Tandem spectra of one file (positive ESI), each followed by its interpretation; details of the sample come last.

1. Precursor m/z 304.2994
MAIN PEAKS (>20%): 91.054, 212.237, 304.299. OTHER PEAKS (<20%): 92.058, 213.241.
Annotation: Likely Benzododecinium, CCCCCCCCCCCC[N+](C)(C)Cc1ccccc1 or a close isomer (C21H38N, [M]+). Likely class: Benzene and substituted derivatives. Estimated probability 0.79. It comes off at 310 s.
Peak assignments: m/z 304.299 C21H38N+ precursor; m/z 212.237 C14H30N+; m/z 91.054 C7H7+
Candidates for C21H38N [M]+, with the chance of each: Benzododecinium, CCCCCCCCCCCC[N+](C)(C)Cc1ccccc1 79%; something else 21%

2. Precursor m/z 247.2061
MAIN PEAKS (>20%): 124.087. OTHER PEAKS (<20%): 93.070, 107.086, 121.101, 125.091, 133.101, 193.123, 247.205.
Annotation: Ion formula C17H27O+; adduct and structure open. It comes off at 311 s.

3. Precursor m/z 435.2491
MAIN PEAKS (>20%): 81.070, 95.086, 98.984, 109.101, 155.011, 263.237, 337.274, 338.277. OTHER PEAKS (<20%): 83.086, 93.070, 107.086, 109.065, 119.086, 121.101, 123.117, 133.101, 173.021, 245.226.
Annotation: Tentatively the lipid LPA 18:2 (C21H39O7P, [M+H]+). Estimated probability 0.57. It comes off at 311 s.
Peak assignments: m/z 337.274 C21H37O3+; m/z 263.237 C18H31O+; m/z 245.226 C18H29+; m/z 173.021 C3H10O6P+; m/z 155.011 C3H8O5P+; m/z 133.101 C10H13+; m/z 123.117 C9H15+; m/z 121.101 C9H13+; m/z 119.086 C9H11+; m/z 109.101 C8H13+; m/z 109.065 C7H9O+; m/z 107.086 C8H11+; m/z 98.984 H4O4P+; m/z 95.086 C7H11+; m/z 93.070 C7H9+; m/z 83.086 C6H11+; m/z 81.070 C6H9+

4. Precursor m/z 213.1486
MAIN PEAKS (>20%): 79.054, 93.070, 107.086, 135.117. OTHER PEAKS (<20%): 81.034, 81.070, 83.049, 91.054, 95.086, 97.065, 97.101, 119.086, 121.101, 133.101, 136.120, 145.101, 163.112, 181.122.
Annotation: C12H21O3+; most likely C12H20O3 as [M+H]+. No structure assigned. Estimated probability 0.82. It comes off at 312 s.
Peak assignments: m/z 181.122 C11H17O2+; m/z 163.112 C11H15O+; m/z 145.101 C11H13+; m/z 135.117 C10H15+; m/z 133.101 C10H13+; m/z 121.101 C9H13+; m/z 119.086 C9H11+; m/z 107.086 C8H11+; m/z 97.101 C7H13+; m/z 97.065 C6H9O+; m/z 95.086 C7H11+; m/z 93.070 C7H9+; m/z 91.054 C7H7+; m/z 83.049 C5H7O+; m/z 81.070 C6H9+; m/z 81.034 C5H5O+; m/z 79.054 C6H7+

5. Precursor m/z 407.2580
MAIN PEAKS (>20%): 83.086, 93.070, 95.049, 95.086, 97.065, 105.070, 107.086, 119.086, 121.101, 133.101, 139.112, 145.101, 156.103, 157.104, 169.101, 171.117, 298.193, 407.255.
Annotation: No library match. No formula scored well. Low-mass fragments fit 171.117 C13H15+, 169.101 C13H13+, 156.103 C8H14NO2+, 145.101 C11H13+, 139.112 C9H15O+, 133.101 C10H13+, 121.101 C9H13+, 119.086 C9H11+, 107.086 C8H11+, 105.070 C8H9+, 97.065 C6H9O+, 95.086 C7H11+, 95.049 C6H7O+, 93.070 C7H9+, 83.086 C6H11+. It comes off at 313 s.

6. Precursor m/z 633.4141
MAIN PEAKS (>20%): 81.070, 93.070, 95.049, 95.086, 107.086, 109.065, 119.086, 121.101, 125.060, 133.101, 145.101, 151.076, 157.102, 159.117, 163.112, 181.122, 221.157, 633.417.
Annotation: Ion formula probably C40H57O6+. Estimated probability 0.64. It comes off at 314 s.
Peak assignments: m/z 633.417 C40H57O6+ precursor; m/z 181.122 C11H17O2+; m/z 163.112 C11H15O+; m/z 159.117 C12H15+; m/z 157.102 C12H13+; m/z 151.076 C9H11O2+; m/z 145.101 C11H13+; m/z 133.101 C10H13+; m/z 125.060 C7H9O2+; m/z 121.101 C9H13+; m/z 119.086 C9H11+; m/z 109.065 C7H9O+; m/z 107.086 C8H11+; m/z 95.086 C7H11+; m/z 95.049 C6H7O+; m/z 93.070 C7H9+; m/z 81.070 C6H9+

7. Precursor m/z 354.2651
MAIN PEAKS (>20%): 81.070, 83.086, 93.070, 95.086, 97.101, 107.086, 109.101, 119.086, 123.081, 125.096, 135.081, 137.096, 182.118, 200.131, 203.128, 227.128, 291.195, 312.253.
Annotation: Ion formula probably C20H36NO4+. Estimated probability 0.80. It comes off at 314 s.
Peak assignments: m/z 312.253 C18H34NO3+; m/z 291.195 C18H27O3+; m/z 227.128 C12H19O4+; m/z 203.128 C10H19O4+; m/z 182.118 C10H16NO2+; m/z 137.096 C9H13O+; m/z 135.081 C9H11O+; m/z 125.096 C8H13O+; m/z 123.081 C8H11O+; m/z 119.086 C9H11+; m/z 109.101 C8H13+; m/z 107.086 C8H11+; m/z 97.101 C7H13+; m/z 95.086 C7H11+; m/z 93.070 C7H9+; m/z 83.086 C6H11+; m/z 81.070 C6H9+

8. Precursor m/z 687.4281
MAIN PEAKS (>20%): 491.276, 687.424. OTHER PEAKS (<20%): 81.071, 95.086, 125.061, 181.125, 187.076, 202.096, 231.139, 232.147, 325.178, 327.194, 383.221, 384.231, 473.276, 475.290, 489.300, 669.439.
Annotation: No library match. No formula scored well. It comes off at 315 s.

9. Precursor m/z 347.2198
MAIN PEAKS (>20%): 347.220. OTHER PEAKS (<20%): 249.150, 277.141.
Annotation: Ion formula probably C19H32NaO4+. Estimated probability 0.81. It comes off at 315 s.
Peak assignments: m/z 347.220 C19H32NaO4+ precursor; m/z 277.141 C14H22NaO4+

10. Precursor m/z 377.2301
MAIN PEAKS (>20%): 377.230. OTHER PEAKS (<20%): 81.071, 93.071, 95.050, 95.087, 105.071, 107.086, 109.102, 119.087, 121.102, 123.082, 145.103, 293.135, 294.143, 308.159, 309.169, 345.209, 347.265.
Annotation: Ion formula probably C20H34NaO5+. This scan alone may not settle the call. Estimated probability 0.77. It comes off at 315 s.
Peak assignments: m/z 377.230 C20H34NaO5+ precursor; m/z 293.135 C14H22NaO5+; m/z 123.082 C8H11O+; m/z 121.102 C9H13+; m/z 109.102 C8H13+; m/z 107.086 C8H11+; m/z 105.071 C8H9+; m/z 95.087 C7H11+; m/z 95.050 C6H7O+; m/z 81.071 C6H9+

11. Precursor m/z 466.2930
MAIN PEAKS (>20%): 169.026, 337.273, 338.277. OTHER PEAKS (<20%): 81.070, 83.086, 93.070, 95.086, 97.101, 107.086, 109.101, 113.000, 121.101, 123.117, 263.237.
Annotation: Tentatively CCCCCC=CCC=CCCCCCCCC(=O)OCC(O)COP(=O)(O)OC or a related isomer (C22H41O7P, [M+NH4]+). Likely class: Glycerophospholipids. Estimated probability 0.52. It comes off at 316 s.
Peak assignments: m/z 337.273 C21H37O3+; m/z 263.237 C18H31O+; m/z 169.026 C4H10O5P+; m/z 123.117 C9H15+; m/z 121.101 C9H13+; m/z 113.000 CH6O4P+; m/z 109.101 C8H13+; m/z 107.086 C8H11+; m/z 97.101 C7H13+; m/z 95.086 C7H11+; m/z 93.070 C7H9+; m/z 83.086 C6H11+; m/z 81.070 C6H9+
Candidates for C22H41O7P [M+NH4]+, with the chance of each: CCCCCC=CCC=CCCCCCCCC(=O)OCC(O)COP(=O)(O)OC 52%; CCCCCC=CCC=CCCCCCCCC(=O)OC(CO)COP(=O)(O)OC (in silico) 4%; something else 44%

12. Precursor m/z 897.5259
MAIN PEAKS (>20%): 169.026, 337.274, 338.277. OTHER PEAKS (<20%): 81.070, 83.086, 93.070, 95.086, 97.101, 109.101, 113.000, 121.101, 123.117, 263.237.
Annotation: C44H83O14P2+; most likely C22H41O7P as [2M+H]+. No structure assigned. Another ion of the same compound would help confirm this. Estimated probability 0.81. It comes off at 316 s.
Peak assignments: m/z 337.274 C21H37O3+; m/z 263.237 C18H31O+; m/z 169.026 C4H10O5P+; m/z 123.117 C9H15+; m/z 121.101 C9H13+; m/z 113.000 CH6O4P+; m/z 109.101 C8H13+; m/z 97.101 C7H13+; m/z 95.086 C7H11+; m/z 93.070 C7H9+; m/z 83.086 C6H11+; m/z 81.070 C6H9+

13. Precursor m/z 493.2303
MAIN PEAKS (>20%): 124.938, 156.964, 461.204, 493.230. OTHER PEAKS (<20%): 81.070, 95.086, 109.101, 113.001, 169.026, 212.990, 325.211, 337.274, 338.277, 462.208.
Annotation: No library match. No formula scored well. Losses from the precursor: CH4O to 461.204. Low-mass fragments fit 95.086 C7H11+, 81.070 C6H9+. It comes off at 317 s.

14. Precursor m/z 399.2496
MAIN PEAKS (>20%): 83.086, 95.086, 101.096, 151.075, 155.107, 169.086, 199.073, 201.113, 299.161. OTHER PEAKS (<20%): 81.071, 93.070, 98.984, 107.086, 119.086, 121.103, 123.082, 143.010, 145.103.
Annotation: Likely Tri(butoxyethyl)phosphate, CCCCOCCOP(=O)(OCCOCCCC)OCCOCCCC or a close isomer (C18H39O7P, [M+H]+). This scan alone may not settle the call. Estimated probability 0.80. It comes off at 317 s.
Peak assignments: m/z 299.161 C12H28O6P+; m/z 201.113 C10H17O4+; m/z 199.073 C6H16O5P+; m/z 169.086 C9H13O3+; m/z 155.107 C9H15O2+; m/z 151.075 C9H11O2+; m/z 143.010 C2H8O5P+; m/z 119.086 C9H11+; m/z 107.086 C8H11+; m/z 101.096 C6H13O+; m/z 98.984 H4O4P+; m/z 95.086 C7H11+; m/z 93.070 C7H9+; m/z 83.086 C6H11+; m/z 81.071 C6H9+
Candidates for C18H39O7P [M+H]+, with the chance of each: Tri(butoxyethyl)phosphate, CCCCOCCOP(=O)(OCCOCCCC)OCCOCCCC 42%; tris(3-hydroxyhexyl) phosphate, CCCC(O)CCOP(=O)(OCCC(O)CCC)OCCC(O)CCC 3%; something else 55%

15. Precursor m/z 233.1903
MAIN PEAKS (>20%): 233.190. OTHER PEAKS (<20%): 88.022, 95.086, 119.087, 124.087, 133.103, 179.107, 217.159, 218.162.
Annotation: Ion formula C16H25O+; adduct and structure open. This scan alone may not settle the call. Estimated probability 0.96. It comes off at 318 s.
Peak assignments: m/z 233.190 C16H25O+ precursor; m/z 217.159 C15H21O+; m/z 119.087 C9H11+; m/z 95.086 C7H11+

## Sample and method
Organism or sample type: Zea mays with Bacillus subtilis
MS platform: Q-Exactive
Preparation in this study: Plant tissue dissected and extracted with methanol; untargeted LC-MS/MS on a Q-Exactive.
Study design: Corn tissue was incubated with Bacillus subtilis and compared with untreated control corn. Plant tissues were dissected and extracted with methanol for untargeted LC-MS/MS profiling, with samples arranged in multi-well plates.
Extract: methanol
Treatment: Bacillus subtilis inoculation
Material: corn plant tissue
Study: Corn-Bacillus Interaction V
